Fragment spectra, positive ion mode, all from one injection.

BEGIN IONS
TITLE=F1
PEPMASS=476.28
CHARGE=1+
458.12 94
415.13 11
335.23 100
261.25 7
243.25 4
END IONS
Ion formula probably C23H43NO7P+. A better scan would help confirm this. RT = 38.1 min Energy setting: 35.

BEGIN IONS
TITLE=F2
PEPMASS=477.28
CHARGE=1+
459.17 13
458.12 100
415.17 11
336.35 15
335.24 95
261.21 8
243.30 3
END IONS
Ion formula probably C23H43NO7P+. What was isolated is the M+1 isotope of that ion. RT = 38.1 min Energy setting: 35.

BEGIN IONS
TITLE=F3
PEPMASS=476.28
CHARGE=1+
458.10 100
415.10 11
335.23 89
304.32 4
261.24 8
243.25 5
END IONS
Ion formula probably C23H43NO7P+. A better scan would help confirm this. RT = 38.0 min Energy setting: 35.

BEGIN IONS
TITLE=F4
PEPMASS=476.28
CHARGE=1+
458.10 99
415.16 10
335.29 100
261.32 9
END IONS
Ion formula probably C23H43NO7P+. A better scan would help confirm this. RT = 38.1 min Energy setting: 35.

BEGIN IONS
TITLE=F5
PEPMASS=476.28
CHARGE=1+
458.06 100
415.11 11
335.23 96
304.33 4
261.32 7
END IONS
Ion formula probably C23H43NO7P+. A better scan would help confirm this. RT = 37.9 min Energy setting: 35.

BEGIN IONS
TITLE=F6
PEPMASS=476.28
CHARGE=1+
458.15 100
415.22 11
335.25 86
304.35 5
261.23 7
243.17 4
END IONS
Ion formula probably C23H43NO7P+. A better scan would help confirm this. RT = 38.0 min Energy setting: 35.

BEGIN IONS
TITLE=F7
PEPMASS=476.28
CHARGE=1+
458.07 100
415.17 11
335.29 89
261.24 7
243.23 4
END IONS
Ion formula probably C23H43NO7P+. A better scan would help confirm this. RT = 38.1 min Energy setting: 35.

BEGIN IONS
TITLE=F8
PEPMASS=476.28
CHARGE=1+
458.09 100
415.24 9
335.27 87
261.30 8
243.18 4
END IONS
Ion formula probably C23H43NO7P+. A better scan would help confirm this. RT = 38.0 min Energy setting: 35.

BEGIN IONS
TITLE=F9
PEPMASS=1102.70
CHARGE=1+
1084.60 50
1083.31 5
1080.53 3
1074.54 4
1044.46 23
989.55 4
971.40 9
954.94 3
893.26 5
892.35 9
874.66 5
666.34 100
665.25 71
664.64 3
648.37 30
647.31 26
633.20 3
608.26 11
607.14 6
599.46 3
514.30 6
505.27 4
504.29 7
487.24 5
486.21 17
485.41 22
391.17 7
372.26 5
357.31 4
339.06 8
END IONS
[M+H]+ of C60H92N8O11; a weak lead is Aureobasidin A, CCC(C)C1NC(=O)C2CCCN2C(=O)C(Cc2ccccc2)N(C)C(=O)C(Cc2ccccc2)NC(=O)C(C(C)C)N(C)C(=O)C(C(C)CC)OC(=O)C(C(C)(C)O)N(C)C(=O)C(CC(C)C)NC(=O)C(C(C)C)N(C)C1=O or something close to it. What was isolated is the M+1 isotope of that ion. Confidence 0.52. RT = 36.0 min Energy setting: 35.

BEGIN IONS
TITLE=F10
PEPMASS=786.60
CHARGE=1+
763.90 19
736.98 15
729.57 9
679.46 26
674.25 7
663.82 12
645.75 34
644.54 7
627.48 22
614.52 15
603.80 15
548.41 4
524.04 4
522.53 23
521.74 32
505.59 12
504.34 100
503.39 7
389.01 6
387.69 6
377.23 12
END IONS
Ion formula probably C44H85NO8P+. RT = 38.1 min Energy setting: 35.

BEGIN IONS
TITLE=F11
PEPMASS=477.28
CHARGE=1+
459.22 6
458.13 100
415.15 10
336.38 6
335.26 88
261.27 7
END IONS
Ion formula probably C23H43NO7P+. What was isolated is the M+1 isotope of that ion. RT = 38.0 min Energy setting: 35.

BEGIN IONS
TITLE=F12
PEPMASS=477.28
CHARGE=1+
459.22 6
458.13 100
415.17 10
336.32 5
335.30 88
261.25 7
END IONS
Ion formula probably C23H43NO7P+. What was isolated is the M+1 isotope of that ion. RT = 38.1 min Energy setting: 35.

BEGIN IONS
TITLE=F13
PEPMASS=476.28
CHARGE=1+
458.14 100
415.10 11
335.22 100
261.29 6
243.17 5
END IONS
Ion formula probably C23H43NO7P+. A better scan would help confirm this. RT = 38.2 min Energy setting: 35.

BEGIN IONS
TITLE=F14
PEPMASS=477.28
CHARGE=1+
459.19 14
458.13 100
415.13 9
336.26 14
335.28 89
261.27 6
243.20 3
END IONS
Ion formula probably C23H43NO7P+. What was isolated is the M+1 isotope of that ion. RT = 38.0 min Energy setting: 35.

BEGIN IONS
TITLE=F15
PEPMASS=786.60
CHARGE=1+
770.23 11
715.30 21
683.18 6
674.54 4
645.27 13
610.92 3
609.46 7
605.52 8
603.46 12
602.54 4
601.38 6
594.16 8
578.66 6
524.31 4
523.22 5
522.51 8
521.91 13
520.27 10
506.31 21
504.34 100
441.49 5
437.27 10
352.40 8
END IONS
Ion formula probably C44H85NO8P+. RT = 37.9 min Energy setting: 35.

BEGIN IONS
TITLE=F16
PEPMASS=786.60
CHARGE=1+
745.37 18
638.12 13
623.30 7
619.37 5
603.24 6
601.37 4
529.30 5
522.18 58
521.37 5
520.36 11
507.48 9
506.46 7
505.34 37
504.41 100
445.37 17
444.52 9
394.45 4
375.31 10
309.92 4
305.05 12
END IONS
Ion formula probably C44H85NO8P+. RT = 37.6 min Energy setting: 35.

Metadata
Study organism: Spinacia oleracea
Mass spectrometer: LTQ-FT (Thermo Fisher Scientific)
Run details: cultivar: Nihon; organism: Spinacia oleracea; tissue: leaf; treatment: UV cut film
